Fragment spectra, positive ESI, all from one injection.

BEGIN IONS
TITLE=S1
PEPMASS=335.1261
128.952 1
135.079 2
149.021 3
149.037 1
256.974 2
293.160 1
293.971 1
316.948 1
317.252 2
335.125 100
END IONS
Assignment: Tentative composition C19H20NaO4+. This scan alone may not settle the call. RT 2.8 min.

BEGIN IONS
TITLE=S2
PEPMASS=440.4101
256.302 3
378.408 6 C26H52N+ (CH2O3 lost)
387.365 6
405.369 21
422.398 18 C27H52NO2+ (H2O lost)
422.413 6
423.237 4
423.330 9
423.383 37 C27H51O3+ (NH3 lost)
440.412 100 precursor
END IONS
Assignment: Tentative composition C27H54NO3+. This scan alone may not settle the call. Confidence 0.57. RT 3.0 min.

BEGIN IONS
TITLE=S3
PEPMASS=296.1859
121.028 3
149.023 100 C8H5O3+ (C8H21NO lost)
205.084 18
279.159 18 C16H23O4+ (NH3 lost)
END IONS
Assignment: Tentatively Dibutyl phthalate, CCCCOC(=O)c1ccccc1C(=O)OCCCC or a related isomer (C16H22O4, [M+NH4]+). Class: Benzene and substituted derivatives. Confidence 0.53. RT 3.2 min.
Chance of each structure for C16H22O4 [M+NH4]+: Dibutyl phthalate, CCCCOC(=O)c1ccccc1C(=O)OCCCC: 0.53; Diisobutyl phthalate, CC(C)COC(=O)c1ccccc1C(=O)OCC(C)C: 0.03; other: 0.44

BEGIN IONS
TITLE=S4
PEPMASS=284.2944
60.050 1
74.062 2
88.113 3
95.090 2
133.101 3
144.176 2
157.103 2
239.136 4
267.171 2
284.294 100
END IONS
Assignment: Tentative composition C18H38NO+. RT 2.8 min.

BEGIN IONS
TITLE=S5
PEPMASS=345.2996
57.073 4
71.088 4
81.072 2
85.101 2
95.086 5 C7H11+
253.253 23 C17H33O+ (C3H8O3 lost)
271.267 5
327.288 100 C20H39O3+ (H2O lost)
328.082 6
345.299 38 precursor
END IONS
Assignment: A weak lead: MG 17:0, C20H40O4, [M+H]+. Confidence 0.62. RT 3.1 min.

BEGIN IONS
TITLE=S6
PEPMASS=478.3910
88.113 74 C5H14N+
167.988 5
301.145 3
315.270 2
437.289 5
443.378 4
461.275 5
461.297 9
461.379 3
478.390 100 precursor
END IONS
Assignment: Composition C29H52NO4+; not identified further. This scan alone may not settle the call. Confidence 0.91. RT 2.8 min.

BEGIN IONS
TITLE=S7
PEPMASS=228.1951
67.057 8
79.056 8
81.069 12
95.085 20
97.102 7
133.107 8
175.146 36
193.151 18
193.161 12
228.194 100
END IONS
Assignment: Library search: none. Formula: undetermined. Fragments with one fitting formula: 97.102 C7H13+. RT 3.0 min.

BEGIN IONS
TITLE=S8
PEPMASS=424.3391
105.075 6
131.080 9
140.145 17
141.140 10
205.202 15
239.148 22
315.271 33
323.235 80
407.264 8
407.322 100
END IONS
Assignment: Composition C25H46NO4+; not identified further. This scan alone may not settle the call. RT 2.9 min.

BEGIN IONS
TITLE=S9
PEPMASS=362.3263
57.073 3
71.088 3
85.102 2
95.087 3
109.101 2
253.252 26 C17H33O+ (C3H11NO3 lost)
271.262 6 C17H35O2+ (C3H9NO2 lost)
327.289 100 C20H39O3+ (H2O + NH3 lost)
345.300 60 C20H41O4+ (NH3 lost)
362.326 17 precursor
END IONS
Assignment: Probably MG 17:0, C20H40O4, as [M+NH4]+. Confidence 0.83. RT 3.1 min.

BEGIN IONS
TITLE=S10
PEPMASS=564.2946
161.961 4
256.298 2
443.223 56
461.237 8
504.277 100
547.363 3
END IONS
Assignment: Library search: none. Tentative formulas, best first: C33H42NO7+ (score 0.24, explains 76%). Losses from the precursor: C2H4O2 to 504.277. RT 2.9 min.

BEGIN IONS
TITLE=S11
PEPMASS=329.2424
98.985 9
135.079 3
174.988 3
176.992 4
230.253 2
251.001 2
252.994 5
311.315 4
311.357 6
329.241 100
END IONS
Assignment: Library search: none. Formula: undetermined. RT 3.2 min.

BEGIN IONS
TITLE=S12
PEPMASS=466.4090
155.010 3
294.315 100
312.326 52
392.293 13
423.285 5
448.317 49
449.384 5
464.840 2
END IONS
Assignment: Tentative composition C25H56NO6+. RT 2.8 min.

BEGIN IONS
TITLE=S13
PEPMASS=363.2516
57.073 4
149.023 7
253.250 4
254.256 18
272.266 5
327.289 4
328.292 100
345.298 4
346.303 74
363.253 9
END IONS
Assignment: Tentative composition C22H35O4+. Some main peaks are unassigned, so the spectrum may be mixed. RT 3.2 min.

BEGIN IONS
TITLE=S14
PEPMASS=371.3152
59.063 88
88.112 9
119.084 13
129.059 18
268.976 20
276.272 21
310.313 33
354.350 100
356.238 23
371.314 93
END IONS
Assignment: Tentative composition C22H43O4+. This scan alone may not settle the call. RT 2.9 min.

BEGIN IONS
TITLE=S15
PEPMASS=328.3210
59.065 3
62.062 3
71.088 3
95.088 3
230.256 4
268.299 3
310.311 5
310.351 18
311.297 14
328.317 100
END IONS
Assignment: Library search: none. Formula: undetermined. Losses from the precursor: NH3 to 311.297, H2O to 310.311. RT 3.2 min.

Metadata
Organism or sample type: Mus musculus
Sample metadata: treatment: control diet; time: 16 weeks of age; strain: C57BL/6; material: dorsal root ganglia
Title: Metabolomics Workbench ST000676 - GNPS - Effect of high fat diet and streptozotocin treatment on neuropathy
